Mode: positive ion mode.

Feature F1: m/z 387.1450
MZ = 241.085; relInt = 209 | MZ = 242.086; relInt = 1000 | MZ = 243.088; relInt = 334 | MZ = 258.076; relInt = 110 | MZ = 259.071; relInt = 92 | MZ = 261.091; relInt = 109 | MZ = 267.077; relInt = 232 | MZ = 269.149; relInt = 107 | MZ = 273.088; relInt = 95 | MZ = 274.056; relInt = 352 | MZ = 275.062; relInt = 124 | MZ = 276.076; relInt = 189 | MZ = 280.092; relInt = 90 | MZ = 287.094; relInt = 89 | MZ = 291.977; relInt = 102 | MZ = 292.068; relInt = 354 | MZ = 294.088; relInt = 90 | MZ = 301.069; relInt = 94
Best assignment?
Candidate ion formulas, none certain: C20H24N2O4P+ (score 0.09, explains 93%). Retention 6.8 min.

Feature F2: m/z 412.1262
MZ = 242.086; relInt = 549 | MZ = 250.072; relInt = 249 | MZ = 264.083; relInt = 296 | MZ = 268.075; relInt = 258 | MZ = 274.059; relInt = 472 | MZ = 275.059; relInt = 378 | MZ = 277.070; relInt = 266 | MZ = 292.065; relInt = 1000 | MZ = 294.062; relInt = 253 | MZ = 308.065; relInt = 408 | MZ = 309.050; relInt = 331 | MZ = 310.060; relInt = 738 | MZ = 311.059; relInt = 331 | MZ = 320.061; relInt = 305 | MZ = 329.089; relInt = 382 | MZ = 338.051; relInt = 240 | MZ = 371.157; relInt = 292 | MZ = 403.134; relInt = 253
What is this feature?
Candidate ion formulas, none certain: C18H22NO10+ (score 0.20, explains 91%). Losses from the precursor: C6H10O5 to 250.072. Retention 7.0 min.

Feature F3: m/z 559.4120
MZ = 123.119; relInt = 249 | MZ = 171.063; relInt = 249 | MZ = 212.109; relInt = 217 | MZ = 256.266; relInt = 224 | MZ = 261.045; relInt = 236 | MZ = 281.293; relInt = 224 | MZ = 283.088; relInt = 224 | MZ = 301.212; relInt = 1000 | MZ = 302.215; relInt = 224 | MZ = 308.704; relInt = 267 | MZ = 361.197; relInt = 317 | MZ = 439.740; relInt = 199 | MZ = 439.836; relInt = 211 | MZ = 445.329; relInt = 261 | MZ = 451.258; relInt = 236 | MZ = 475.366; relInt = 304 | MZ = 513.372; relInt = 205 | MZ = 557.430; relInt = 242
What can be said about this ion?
Losses from the precursor: C2H6O to 513.372. Retention 7.4 min.

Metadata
Mass spectrometer: maXis
Run type: standard
Material: natural product library compound MLS001160036
Method: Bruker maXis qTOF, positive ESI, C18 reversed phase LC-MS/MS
Title: NIH Natural Products Library
Accession: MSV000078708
